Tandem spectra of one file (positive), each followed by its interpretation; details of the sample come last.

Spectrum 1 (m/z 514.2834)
239.0927	100
197.0828	33
240.0934	16
267.1196	15
193.0894	8 C8H17O3S+
221.0801	7 C12H13O4+
195.1073	6 C8H19O3S+
179.0741	6 C7H15O3S+
333.2218	5 C24H29O+
275.0963	5 C12H19O5S+
211.1485	5 C16H19+
198.0815	5 C6H16NO4S+
261.1092	4
351.2340	4
335.2332	4
268.1096	4
222.0800	4
241.1011	4
235.1021	4
369.2426	4
353.2483	3
227.1470	3
235.1353	3
ID: The ion is C26H44NO7S+. This scan alone may not settle the call. Confidence 0.96. RT 3.6 min.

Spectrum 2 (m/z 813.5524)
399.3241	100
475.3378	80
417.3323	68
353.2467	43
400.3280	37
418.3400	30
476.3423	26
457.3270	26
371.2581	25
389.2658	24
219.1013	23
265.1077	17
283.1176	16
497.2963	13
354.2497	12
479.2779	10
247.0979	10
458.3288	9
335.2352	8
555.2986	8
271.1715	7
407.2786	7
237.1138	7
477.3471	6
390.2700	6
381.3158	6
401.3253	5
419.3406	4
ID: The ion is C48H77O10+. This scan alone may not settle the call. RT 4.7 min.

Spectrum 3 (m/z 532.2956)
335.2375	100 C24H31O+
208.0622	48
227.1396	39
126.0214	39 C2H8NO3S+
353.2445	35
333.2234	34
317.2256	34 C24H29+
460.2479	33
211.1464	31
351.2222	28
462.2657	26
337.2444	22
225.1605	22
478.2658	20 C26H40NO5S+ (loss of 3 H2O)
253.1546	20
336.2257	19
476.2360	19 C22H38NO8S+ (loss of C4H8)
148.0052	18
197.1306	18
209.1301	18
159.1125	16
183.1212	15 C11H19S+
199.1507	14
371.2523	13
157.1025	12 C12H13+
267.1737	12 C19H23O+
229.1520	12
169.1026	12 C13H13+
ID: Ion C26H46NO8S+, likely [M+H]+ of C26H45NO8S; structure open. Confidence 0.77. RT 3.8 min.
Candidates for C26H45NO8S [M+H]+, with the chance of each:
  CC(CCC(=O)NCCS(=O)(=O)O)C1CCC2C3C(O)CC4C(O)C(O)CCC4(C)C3CC(O)C12C (0.15)
  CC(CCC(=O)NCCS(=O)(=O)O)C1CCC2C3C(O)CC4CC(O)C(O)CC4(C)C3CC(O)C12C (in silico) (0.03)
  none of these (0.82)

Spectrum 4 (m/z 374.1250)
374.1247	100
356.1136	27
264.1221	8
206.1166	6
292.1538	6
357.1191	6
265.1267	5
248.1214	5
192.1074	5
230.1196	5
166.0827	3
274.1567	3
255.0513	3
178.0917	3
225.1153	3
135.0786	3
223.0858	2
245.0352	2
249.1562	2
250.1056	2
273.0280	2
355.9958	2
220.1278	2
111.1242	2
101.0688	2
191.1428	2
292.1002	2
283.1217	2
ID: Ranked ion formulas (unconfirmed): C14H25NNaO7S+ (96% of fragment height). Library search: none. RT 3.0 min.

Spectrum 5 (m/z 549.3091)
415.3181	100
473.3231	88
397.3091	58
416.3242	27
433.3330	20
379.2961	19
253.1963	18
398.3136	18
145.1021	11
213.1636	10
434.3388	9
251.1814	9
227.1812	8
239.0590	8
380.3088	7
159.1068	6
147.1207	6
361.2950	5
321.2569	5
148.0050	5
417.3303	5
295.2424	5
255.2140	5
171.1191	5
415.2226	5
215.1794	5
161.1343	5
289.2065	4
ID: The ion is C27H49O9S+. This scan alone may not settle the call. Some main peaks are unassigned, so the spectrum may be mixed. RT 4.5 min.

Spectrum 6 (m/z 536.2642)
148.0055	100
411.2506	43 C24H36NaO4+
413.2651	43 C24H38NaO4+
462.2625	35 C24H41NNaO4S+ (loss of C2H2O3)
484.2479	31
502.2578	28
337.2518	28
395.2553	24 C24H36NaO3+
463.2754	20
126.0244	19
500.2154	12
319.2402	11
520.2646	11
377.2437	10
485.2471	10
359.2381	10
503.2628	9
338.2552	9
393.2440	8
227.1456	8
412.2508	8
502.2061	8
209.1302	8
464.2772	7
518.2432	6
149.0076	6
414.2824	6
500.2549	6
ID: [M+Na]+ of C26H43NO7S; a weak lead is CC(CCC(=O)NCCS(=O)(=O)O)C1CCC2C3C(O)CC4CC(O)CCC4(C)C3CC(=O)C12C or something close to it. Confidence 0.57. RT 4.0 min.

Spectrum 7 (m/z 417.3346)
399.3208	100
147.1191	36 C11H15+
213.1639	33 C16H21+
199.1484	30 C15H19+
227.1814	29 C17H23+
400.3262	28
241.1967	25 C18H25+
145.1017	25 C11H13+
159.1214	24
255.2080	23
173.1324	20 C13H17+
291.2330	19 C19H31O2+
253.1945	18
161.1301	15
107.0864	15 C8H11+
119.0865	14 C9H11+
305.2440	13
175.1513	13
171.1181	13 C13H15+
201.1639	13 C15H21+
157.1035	12 C12H13+
133.1069	12
121.1048	11
189.1631	11 C14H21+
105.0767	11
143.0860	11 C11H11+
183.1169	10 C14H15+
187.1494	10 C14H19+
ID: The ion is C27H45O3+. Confidence 1.00. RT 4.6 min.

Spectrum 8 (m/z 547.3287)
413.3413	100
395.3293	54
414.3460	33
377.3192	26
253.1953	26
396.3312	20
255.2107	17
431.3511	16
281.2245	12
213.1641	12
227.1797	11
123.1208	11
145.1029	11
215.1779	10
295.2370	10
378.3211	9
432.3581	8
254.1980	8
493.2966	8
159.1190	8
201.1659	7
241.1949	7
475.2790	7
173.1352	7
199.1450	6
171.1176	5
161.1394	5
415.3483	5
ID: Ion C28H51O8S+, likely [M+H]+ of C28H50O8S; structure open. RT 5.1 min.

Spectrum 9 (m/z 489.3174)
489.3167	100 precursor
471.3096	77 C27H44NaO5+ (loss of H2O)
427.3178	60 C26H44NaO3+ (loss of CH2O3)
428.3216	22
472.3045	20
445.3245	17
443.3117	16 C26H44NaO4+ (loss of CH2O2)
432.3310	11
431.2773	10
444.3155	7
443.2682	5
465.2393	5
355.2543	5
487.3213	5
487.2767	5
432.2766	4
433.2544	4 C23H38NaO6+ (loss of C4H8)
433.3410	4
446.3345	4
95.0872	4 C7H11+
159.1193	4 C12H15+
413.3025	3
428.2690	3
429.3212	3
143.0914	3
213.1629	3
446.2887	3
356.2655	3
ID: Ion C27H46NaO6+, likely [M+Na]+ of C27H46O6; structure open. Likely class: Steroids and steroid derivatives. This scan alone may not settle the call. Confidence 0.89. RT 5.1 min.

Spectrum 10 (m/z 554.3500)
475.3381	100
518.3230	45 C26H49NO7P+ (loss of 2 H2O)
503.2809	35
253.1933	29
227.1768	29
159.1225	28
393.3121	25 C21H46O4P+
264.1273	24
255.2090	22 C19H27+
145.1008	20 C11H13+
126.0276	18
476.3448	18
457.3327	17 C22H50O7P+ (loss of C4H3NO2)
199.1491	17 C15H19+
251.1786	17
241.1974	15 C18H25+
355.2704	15
171.1185	14 C13H15+
519.3237	14
213.1640	14 C16H21+
215.1820	13 C16H23+
236.0948	13 C12H14NO4+
429.2332	11
147.1200	11
365.3226	11
121.1076	11
135.1170	11 C10H15+
248.0983	10
ID: Best ion formula, uncertain: C26H53NO9P+. This scan alone may not settle the call. Confidence 0.61. RT 5.2 min.

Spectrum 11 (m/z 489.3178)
489.3225	100 precursor
471.3056	54 C27H44NaO5+ (loss of H2O)
427.3168	50 C26H44NaO3+ (loss of CH2O3)
472.3076	18
443.3165	13 C26H44NaO4+ (loss of CH2O2)
428.3203	12
487.3017	11
487.3452	11
432.2978	8
431.2664	8
199.1520	7
471.2347	6
428.2881	6
433.3483	6
161.1364	5
213.1690	5
207.1058	4
445.3260	4 C26H46NaO4+ (loss of CO2)
413.3004	4 C25H42NaO3+ (loss of C2H4O3)
473.2618	4
251.1334	4
223.1328	4
432.3362	4
147.0753	4
267.1323	4
444.3094	4
446.3312	4
447.2307	4
ID: Ion C27H46NaO6+, likely [M+Na]+ of C27H46O6; structure open. Likely class: Steroids and steroid derivatives. This scan alone may not settle the call. Confidence 0.92. RT 5.2 min.
Candidates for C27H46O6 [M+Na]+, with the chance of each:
  CC(CCC(O)C(C)C(=O)O)C1CCC2C3C(O)CC4CC(O)CCC4(C)C3CC(O)C12C (0.07)
  CC(CCCC(C)(O)C(=O)O)C1CCC2C3C(O)CC4CC(O)CCC4(C)C3CC(O)C12C (0.05)
  none of these (0.88)

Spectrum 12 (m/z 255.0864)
191.0710	100 C11H11O3+ (loss of CH2O2 + H2O)
192.0746	15
163.0760	14 C10H11O2+ (loss of C2H4O4)
117.0729	5
209.0817	5 C11H13O4+ (loss of CH2O2)
ID: Best ion formula, uncertain: C12H15O6+. Confidence 0.76. RT 3.9 min.

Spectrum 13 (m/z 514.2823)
353.2422	100
335.2346	68 C24H31O+
307.2401	65 C23H31+
325.2475	46
197.1319	42 C15H17+
126.0247	40
213.1649	35 C16H21+
371.2508	32
460.2481	31 C26H38NO4S+ (loss of 3 H2O)
227.1399	27
243.1326	25
478.2523	24
308.2396	24 C19H34NS+
208.0654	23 C7H14NO4S+
145.1062	22 C8H17S+
147.1204	21 C8H19S+
317.2211	20
225.1655	20
354.2526	19 C16H36NO7+
245.1520	19 C16H21O2+
159.1215	19 C9H19S+
336.2411	17 C16H34NO6+
241.1623	17
119.0893	16 C6H15S+
199.1498	15 C15H19+
211.1463	15
225.1320	15
157.1057	15 C9H17S+
ID: [M+H]+ of C26H43NO7S; best candidate, uncertain: CC(CCC(=O)NCCS(=O)(=O)O)C1CCC2C3C(O)CC4CC(O)CCC4(C)C3CC(=O)C12C. Confidence 0.66. RT 3.6 min.
Candidates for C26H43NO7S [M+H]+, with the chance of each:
  CC(CCC(=O)NCCS(=O)(=O)O)C1CCC2C3C(O)CC4CC(O)CCC4(C)C3CC(=O)C12C (0.66)
  CC(CCC(=O)NCCS(=O)(=O)O)C1CC(O)C2C3CCC4CC(O)CCC4(C)C3CC(=O)C12C (in silico) (0.03)
  none of these (0.31)

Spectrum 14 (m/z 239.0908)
197.0813	100 C10H13O4+ (loss of C2H2O)
179.0732	81
105.0754	22
168.0434	18
165.0555	15 C9H9O3+ (loss of C3H6O2)
109.0676	12
151.0766	11 C9H11O2+ (loss of C3H4O3)
151.0566	11
198.0804	11
165.0917	9 C10H13O2+ (loss of C2H2O3)
149.0632	9
152.0804	9
135.0851	9
153.1329	8
163.1099	8
155.0429	7
121.0672	7 C8H9O+
159.0811	6 C11H11O+ (loss of CH4O4)
175.0790	6
221.0829	6 C12H13O4+ (loss of H2O)
107.0905	6
97.0672	6
139.0761	6 C8H11O2+
223.0924	6
145.1010	6
181.1196	5
177.0910	5 C11H13O2+ (loss of CH2O3)
148.0958	5
ID: Best ion formula, uncertain: C12H15O5+. Confidence 0.80. RT 3.6 min.

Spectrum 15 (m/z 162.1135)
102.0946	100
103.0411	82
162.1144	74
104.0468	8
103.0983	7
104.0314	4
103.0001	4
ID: Ion C7H16NO3+, likely [M]+ of C7H16NO3; structure open. RT 0.3 min.

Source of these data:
Source given for the study: animalia
Instrument: maXis
Preparation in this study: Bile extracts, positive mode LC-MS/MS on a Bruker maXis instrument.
Material: bile
Method: positive mode LC-MS/MS, maXis
Dataset: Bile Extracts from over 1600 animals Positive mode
Tags: Bile Acids, Animals, Bile Salts
Accession: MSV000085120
